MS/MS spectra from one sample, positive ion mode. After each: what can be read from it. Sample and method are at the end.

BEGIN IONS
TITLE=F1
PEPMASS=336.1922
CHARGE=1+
69.070 3
75.055 3
86.096 39 C5H12N+
120.081 100 C8H10N+
132.102 6 C6H14NO2+
136.062 27
143.118 26 C7H15N2O+
148.062 6
166.086 9 C9H12NO2+
171.113 7 C8H15N2O2+
177.102 32 C10H13N2O+
204.124 20
205.097 12 C11H13N2O2+
END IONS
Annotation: Likely formula C17H25N3O4 ([M+H]+, ion C17H26N3O4+). A better scan would help confirm this. Observed at 4.3 min.
Chance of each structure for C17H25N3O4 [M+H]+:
- Gly-Leu-Phe, CC(C)CC(NC(=O)CN)C(=O)NC(Cc1ccccc1)C(=O)O, p=0.24
- Gly-Ile-Phe, CCC(C)C(NC(=O)CN)C(=O)NC(Cc1ccccc1)C(=O)O, p=0.03
- none of these, p=0.73

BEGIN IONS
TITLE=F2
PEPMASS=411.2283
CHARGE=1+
107.049 18 C7H7O+
108.081 7 C7H10N+
120.081 5 C8H10N+
121.088 2
138.091 32 C8H12NO+
162.091 3
168.102 9 C9H14NO2+
180.102 100 C10H14NO2+
274.143 22 C16H20NO3+
305.186 8 C17H25N2O3+
411.227 5 C24H31N2O4+ (precursor)
END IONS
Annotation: Likely formula C24H30N2O4 ([M+H]+, ion C24H31N2O4+). Observed at 4.3 min.

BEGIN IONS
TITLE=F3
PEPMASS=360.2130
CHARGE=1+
55.054 5 C4H7+
60.045 5 C2H6NO+
70.065 4 C4H8N+
72.081 78 C4H10N+
86.096 100 C5H12N+
88.039 12 C3H6NO2+
93.070 3
96.081 4 C6H10N+
98.024 3
132.102 11 C6H14NO2+
138.091 6 C8H12NO+
141.102 11 C7H13N2O+
142.086 3
146.117 6 C7H16NO2+
156.102 11 C8H14NO2+
183.113 8 C9H15N2O2+
184.097 5 C9H14NO3+
187.107 4 C8H15N2O3+
201.123 91 C9H17N2O3+
211.108 11 C10H15N2O3+
229.118 31 C10H17N2O4+
231.170 3
END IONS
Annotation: [M+H]+ of C16H29N3O6; a weak lead is Asp-Leu-Ile, CCC(C)C(NC(=O)C(CC(C)C)NC(=O)C(N)CC(=O)O)C(=O)O or something close to it. Observed at 4.3 min.

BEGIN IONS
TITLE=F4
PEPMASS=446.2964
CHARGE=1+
59.049 100 C3H7O+
70.065 5
72.081 9
81.069 2
86.096 16
87.044 4 C4H7O2+
87.100 3
89.060 69 C4H9O2+
103.075 76 C5H11O2+ from *CCOCCOC
120.081 4
121.028 4 C7H5O2+
133.086 37 C6H13O3+
147.101 34 C7H15O3+ from *CCOCCOCCOC
159.092 3
177.112 17 C8H17O4+
186.058 3
191.127 2
221.138 5 C10H21O5+
323.204 2
428.211 3
429.268 25 C19H41O10+
446.296 5 C19H44NO10+ (precursor)
END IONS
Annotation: [M+NH4]+ of C19H40O10, probably nonaethylene glycol monomethyl ether, COCCOCCOCCOCCOCCOCCOCCOCCOCCO. Likely class: Organooxygen compounds. Observed at 4.5 min.
Chance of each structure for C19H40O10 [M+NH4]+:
- nonaethylene glycol monomethyl ether, COCCOCCOCCOCCOCCOCCOCCOCCOCCO, p=0.73
- none of these, p=0.27

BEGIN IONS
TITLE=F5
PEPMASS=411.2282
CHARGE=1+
107.049 22 C7H7O+
108.081 11 C7H10N+
120.081 5 C8H10N+
121.089 2
138.091 38 C8H12NO+
162.091 5 C10H12NO+
168.102 12 C9H14NO2+
180.102 100 C10H14NO2+
214.122 3
274.143 32 C16H20NO3+
305.185 7 C17H25N2O3+
411.227 4 C24H31N2O4+ (precursor)
END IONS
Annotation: Likely formula C24H30N2O4 ([M+H]+, ion C24H31N2O4+). Observed at 4.3 min.

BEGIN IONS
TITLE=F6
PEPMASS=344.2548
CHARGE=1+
55.054 5 C4H7+
69.070 3
70.065 2
72.081 60 C4H10N+
86.096 100 C5H12N+
132.102 2
185.165 46 C10H21N2O+
199.180 3
213.159 34 C11H21N2O2+
227.175 2
231.170 3
245.185 6 C12H25N2O3+
END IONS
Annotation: [M+H]+ of C17H33N3O4; a weak lead is Val-Leu-Ile, CCC(C)C(NC(=O)C(CC(C)C)NC(=O)C(N)C(C)C)C(=O)O or something close to it. Observed at 4.3 min.
Chance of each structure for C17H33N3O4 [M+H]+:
- Val-Ile-Ile, CCC(C)C(NC(=O)C(NC(=O)C(N)C(C)C)C(C)CC)C(=O)O, p=0.06
- Val-Ile-Leu, CCC(C)C(NC(=O)C(N)C(C)C)C(=O)NC(CC(C)C)C(=O)O, p=0.04
- Val-Leu-Ile, CCC(C)C(NC(=O)C(CC(C)C)NC(=O)C(N)C(C)C)C(=O)O, p=0.03
- none of these, p=0.87

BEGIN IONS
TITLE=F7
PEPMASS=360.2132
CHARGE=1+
69.070 4 C5H9+
70.065 4
72.081 4
73.028 3
86.096 98 C5H12N+
88.039 11 C3H6NO2+
96.081 3
98.024 4 C4H4NO2+
100.039 5 C4H6NO2+
113.107 2
132.102 10 C6H14NO2+
138.091 6 C8H12NO+
141.102 12 C7H13N2O+
142.086 2
156.102 11 C8H14NO2+
183.112 8 C9H15N2O2+
184.097 3
186.124 2
201.123 100 C9H17N2O3+
229.118 35 C10H17N2O4+
245.185 2
END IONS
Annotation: [M+H]+ of C16H29N3O6; a weak lead is Asp-Leu-Ile, CCC(C)C(NC(=O)C(CC(C)C)NC(=O)C(N)CC(=O)O)C(=O)O or something close to it. Likely class: Polypeptides. Observed at 4.2 min.
Chance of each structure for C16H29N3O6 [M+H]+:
- Asp-Ile-Ile, CCC(C)C(NC(=O)C(NC(=O)C(N)CC(=O)O)C(C)CC)C(=O)O, p=0.11
- Asp-Leu-Ile, CCC(C)C(NC(=O)C(CC(C)C)NC(=O)C(N)CC(=O)O)C(=O)O, p=0.08
- Asp-Leu-Leu, CC(C)CC(NC(=O)C(CC(C)C)NC(=O)C(N)CC(=O)O)C(=O)O, p=0.07
- Asp-Ile-Leu, CCC(C)C(NC(=O)C(N)CC(=O)O)C(=O)NC(CC(C)C)C(=O)O, p=0.07
- none of these, p=0.67

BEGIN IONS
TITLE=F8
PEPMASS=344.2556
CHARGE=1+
55.054 5 C4H7+
70.065 2
72.081 71 C4H10N+
86.096 100 C5H12N+
91.054 2
132.102 3
185.165 58 C10H21N2O+
213.159 43 C11H21N2O2+
219.137 2
245.185 4 C12H25N2O3+
END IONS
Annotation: [M+H]+ of C17H33N3O4; a weak lead is Val-Leu-Ile, CCC(C)C(NC(=O)C(CC(C)C)NC(=O)C(N)C(C)C)C(=O)O or something close to it. Observed at 4.4 min.
Chance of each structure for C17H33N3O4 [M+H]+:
- Val-Ile-Ile, CCC(C)C(NC(=O)C(NC(=O)C(N)C(C)C)C(C)CC)C(=O)O, p=0.06
- Val-Ile-Leu, CCC(C)C(NC(=O)C(N)C(C)C)C(=O)NC(CC(C)C)C(=O)O, p=0.04
- Val-Leu-Ile, CCC(C)C(NC(=O)C(CC(C)C)NC(=O)C(N)C(C)C)C(=O)O, p=0.03
- none of these, p=0.87

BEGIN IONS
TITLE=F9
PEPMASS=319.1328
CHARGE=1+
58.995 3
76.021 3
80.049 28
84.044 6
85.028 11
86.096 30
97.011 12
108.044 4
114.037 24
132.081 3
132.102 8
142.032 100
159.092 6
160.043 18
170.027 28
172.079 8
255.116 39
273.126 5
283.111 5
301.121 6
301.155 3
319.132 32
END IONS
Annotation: Losses from the precursor: CH2O2 + H2O to 255.116. Ranked ion formulas (unconfirmed): C13H23N2O5S+ (98% of fragment height). The first would be C13H22N2O5S as [M+H]+. If C13H23N2O5S+: main product ions: 301.121 C13H21N2O4S+, 283.111 C13H19N2O3S+, 273.126 C12H21N2O3S+, 255.116 C12H19N2O2S+, 172.079 C8H14NOS+, 170.027 C7H8NO2S+, 160.043 C6H10NO2S+, 159.092 C10H11N2+, 142.032 C6H8NOS+, 132.102 C6H14NO2+, 114.037 C5H8NS+, 97.011 C5H5S+, 86.096 C5H12N+, 85.028 C4H5O2+, 84.044 C4H6NO+, 80.049 C5H6N+. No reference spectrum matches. Observed at 4.4 min.

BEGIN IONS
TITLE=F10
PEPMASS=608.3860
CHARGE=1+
56.050 3
70.065 41
72.081 15
84.044 5
84.081 12
86.096 30
87.044 10 C4H7O2+
89.060 100 C4H9O2+
95.050 2
98.060 3
110.071 3
120.081 13
126.055 3
129.102 8
133.086 55 C6H13O3+
136.076 3
177.112 26 C8H17O4+
183.149 3
221.138 3
309.191 3
591.357 9 C26H55O14+
608.387 5 C26H58NO14+ (precursor)
END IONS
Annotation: Best ion formula, uncertain: C26H58NO14+. Observed at 4.4 min.

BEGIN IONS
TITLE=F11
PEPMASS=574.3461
69.070 4
70.065 17 C4H8N+
72.081 28 C4H10N+
84.044 7 C4H6NO+
84.081 6 C5H10N+
86.096 100 C5H12N+
102.055 5 C4H8NO2+
110.071 4
126.055 5 C6H8NO2+
129.102 4 C6H13N2O+
146.118 18 C7H16NO2+
171.076 3
185.165 20 C10H21N2O+
201.123 4
213.159 15 C11H21N2O2+
215.139 3
229.118 3
233.150 5 C10H21N2O4+
342.202 8 C16H28N3O5+
344.181 6 C15H26N3O6+
362.190 6
429.233 4
END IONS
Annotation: Likely formula C26H47N5O9 ([M+H]+, ion C26H48N5O9+). A better scan would help confirm this. Observed at 4.4 min.

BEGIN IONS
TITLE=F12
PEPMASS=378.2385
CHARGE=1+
55.054 7 C4H7+
67.054 4 C5H7+
69.070 4 C5H9+
70.065 3
72.081 70 C4H10N+
79.054 4
81.033 2
81.070 4
86.096 100 C5H12N+
93.070 2
95.085 3
119.086 3
120.081 42 C8H10N+
163.039 5 C9H7O3+
166.086 7 C9H12NO2+
181.050 2
185.165 54 C10H21N2O+
213.160 33 C11H21N2O2+
219.150 9
247.144 6 C14H19N2O2+
265.153 3
279.170 5 C15H23N2O3+
END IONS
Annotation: [M+H]+ of C20H31N3O4; a weak lead is Val-Phe-Ile, CCC(C)C(NC(=O)C(Cc1ccccc1)NC(=O)C(N)C(C)C)C(=O)O or something close to it. Observed at 4.4 min.

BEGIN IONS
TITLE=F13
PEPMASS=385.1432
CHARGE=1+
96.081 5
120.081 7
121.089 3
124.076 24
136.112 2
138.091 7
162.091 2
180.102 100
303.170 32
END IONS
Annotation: Small ions: 138.091 C8H12NO+, 124.076 C7H10NO+, 120.081 C8H10N+. Ranked ion formulas (unconfirmed): C17H25N2O6S+ (100% of fragment height). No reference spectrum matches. Observed at 4.5 min.

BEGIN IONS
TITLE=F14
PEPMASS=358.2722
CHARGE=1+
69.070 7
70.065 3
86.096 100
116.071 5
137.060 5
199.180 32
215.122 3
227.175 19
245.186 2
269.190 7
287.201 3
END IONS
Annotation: Small ions: 116.071 C5H10NO2+, 86.096 C5H12N+, 69.070 C5H9+. Commonly read as 86.096 (leucine or isoleucine immonium), though other structures fit. No confident formula. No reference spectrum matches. Observed at 4.4 min.

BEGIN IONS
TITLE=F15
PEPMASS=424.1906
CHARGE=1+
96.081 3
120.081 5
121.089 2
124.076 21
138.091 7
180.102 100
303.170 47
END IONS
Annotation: Small ions: 138.091 C8H12NO+, 124.076 C7H10NO+. Ranked ion formulas (unconfirmed): C20H30N3O5S+ (100% of fragment height). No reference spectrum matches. Observed at 4.5 min.

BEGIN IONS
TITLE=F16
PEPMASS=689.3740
55.054 8 C4H7+
60.045 8 C2H6NO+
69.070 6 C5H9+
70.065 84 C4H8N+
72.081 94 C4H10N+
74.060 8 C3H8NO+
84.044 32 C4H6NO+
84.081 33 C5H10N+
86.096 100 C5H12N+
102.055 24 C4H8NO2+
110.071 13 C5H8N3+
116.071 10 C5H10NO2+
120.081 11 C8H10N+
129.066 10 C5H9N2O2+
129.102 16 C6H13N2O+
132.102 10 C6H14NO2+
197.128 8 C10H17N2O2+
201.123 13 C9H17N2O3+
215.139 29 C10H19N2O3+
229.119 13
243.133 13 C11H19N2O4+
324.192 6 C16H26N3O4+
END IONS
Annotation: Likely formula C30H52N6O12 ([M+H]+, ion C30H53N6O12+). A better scan would help confirm this. Observed at 4.3 min.

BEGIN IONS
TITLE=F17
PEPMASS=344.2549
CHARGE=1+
55.054 4 C4H7+
69.070 3
72.081 59 C4H10N+
86.096 100 C5H12N+
132.102 3
185.165 53 C10H21N2O+
213.159 37 C11H21N2O2+
231.170 5 C11H23N2O3+
END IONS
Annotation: [M+H]+ of C17H33N3O4; a weak lead is Val-Leu-Ile, CCC(C)C(NC(=O)C(CC(C)C)NC(=O)C(N)C(C)C)C(=O)O or something close to it. Likely class: Polypeptides. Observed at 4.3 min.
Chance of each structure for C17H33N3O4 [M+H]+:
- Val-Ile-Ile, CCC(C)C(NC(=O)C(NC(=O)C(N)C(C)C)C(C)CC)C(=O)O, p=0.06
- Val-Ile-Leu, CCC(C)C(NC(=O)C(N)C(C)C)C(=O)NC(CC(C)C)C(=O)O, p=0.04
- Val-Leu-Ile, CCC(C)C(NC(=O)C(CC(C)C)NC(=O)C(N)C(C)C)C(=O)O, p=0.03
- none of these, p=0.87

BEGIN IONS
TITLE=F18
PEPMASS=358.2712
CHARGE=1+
69.070 5 C5H9+
86.096 100 C5H12N+
199.180 24 C11H23N2O+
227.175 18 C12H23N2O2+
245.185 6 C12H25N2O3+
END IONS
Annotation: Likely formula C18H35N3O4 ([M+H]+, ion C18H36N3O4+). Observed at 4.5 min.
Chance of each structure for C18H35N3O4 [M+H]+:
- Leu-leu-leu, CC(C)CC(N)C(=O)NC(CC(C)C)C(=O)NC(CC(C)C)C(=O)O, p=0.15
- Ile-Ile-Ile, CCC(C)C(N)C(=O)NC(C(=O)NC(C(=O)O)C(C)CC)C(C)CC, p=0.04
- none of these, p=0.81

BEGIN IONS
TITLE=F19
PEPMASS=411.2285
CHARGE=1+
107.049 22 C7H7O+
108.081 10 C7H10N+
120.081 5 C8H10N+
138.091 39 C8H12NO+
162.091 3
168.102 13 C9H14NO2+
180.102 100 C10H14NO2+
214.123 3
274.143 33 C16H20NO3+
305.185 8 C17H25N2O3+
411.227 5 C24H31N2O4+ (precursor)
END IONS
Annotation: Likely formula C24H30N2O4 ([M+H]+, ion C24H31N2O4+). Observed at 4.4 min.

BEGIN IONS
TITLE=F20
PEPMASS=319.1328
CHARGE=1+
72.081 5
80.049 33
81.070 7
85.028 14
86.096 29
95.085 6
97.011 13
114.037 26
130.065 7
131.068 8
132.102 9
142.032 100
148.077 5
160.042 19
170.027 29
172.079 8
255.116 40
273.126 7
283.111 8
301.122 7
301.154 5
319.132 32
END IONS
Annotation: Losses from the precursor: CH2O2 + H2O to 255.116. Ranked ion formulas (unconfirmed): C13H23N2O5S+ (94% of fragment height). The first would be C13H22N2O5S as [M+H]+. If C13H23N2O5S+: peaks explained: 301.122 C13H21N2O4S+, 283.111 C13H19N2O3S+, 273.126 C12H21N2O3S+, 255.116 C12H19N2O2S+, 172.079 C8H14NOS+, 170.027 C7H8NO2S+, 160.042 C6H10NO2S+, 142.032 C6H8NOS+, 132.102 C6H14NO2+, 130.065 C9H8N+, 114.037 C5H8NS+, 97.011 C5H5S+, 95.085 C7H11+, 86.096 C5H12N+, 85.028 C4H5O2+, 81.070 C6H9+, 80.049 C5H6N+, 72.081 C4H10N+. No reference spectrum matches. Observed at 4.4 min.

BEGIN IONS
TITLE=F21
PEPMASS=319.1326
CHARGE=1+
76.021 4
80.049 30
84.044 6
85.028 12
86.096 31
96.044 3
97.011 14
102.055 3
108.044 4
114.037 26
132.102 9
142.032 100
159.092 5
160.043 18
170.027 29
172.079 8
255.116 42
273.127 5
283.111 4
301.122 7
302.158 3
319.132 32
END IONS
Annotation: Losses from the precursor: CH2O2 + H2O to 255.116. Ranked ion formulas (unconfirmed): C13H23N2O5S+ (98% of fragment height). The first would be C13H22N2O5S as [M+H]+. If C13H23N2O5S+: fragment formulas: 301.122 C13H21N2O4S+, 283.111 C13H19N2O3S+, 273.127 C12H21N2O3S+, 255.116 C12H19N2O2S+, 172.079 C8H14NOS+, 170.027 C7H8NO2S+, 160.043 C6H10NO2S+, 159.092 C10H11N2+, 142.032 C6H8NOS+, 132.102 C6H14NO2+, 114.037 C5H8NS+, 97.011 C5H5S+, 86.096 C5H12N+, 85.028 C4H5O2+, 84.044 C4H6NO+, 80.049 C5H6N+, 76.021 C2H6NS+. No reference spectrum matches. Observed at 4.3 min.

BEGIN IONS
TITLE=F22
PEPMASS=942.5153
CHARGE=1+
70.065 100 C4H8N+
72.081 24 C4H10N+
84.044 7 C4H6NO+
84.081 9 C5H10N+
86.096 24 C5H12N+
98.060 3
102.055 8 C4H8NO2+
127.087 15 C6H11N2O+
129.102 5 C6H13N2O+
140.143 4 C9H18N+
155.081 40 C7H11N2O2+
169.134 5 C9H17N2O+
187.071 3
197.128 7 C10H17N2O2+
254.149 3
256.129 4 C11H18N3O4+
284.124 30 C12H18N3O5+
369.214 5 C18H25N8O+
383.193 3
397.208 4
496.276 5
942.516 9 C42H72N9O15+ (precursor)
END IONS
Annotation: Best ion formula, uncertain: C42H72N9O15+. Observed at 4.5 min.

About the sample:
Species: Mus musculus
Instrument: Q Exactive
Study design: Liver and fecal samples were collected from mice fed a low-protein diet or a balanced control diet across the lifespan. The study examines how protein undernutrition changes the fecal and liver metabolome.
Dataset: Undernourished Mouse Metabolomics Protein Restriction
Keywords: mouse fecal metabolome, undernourished mice
Repository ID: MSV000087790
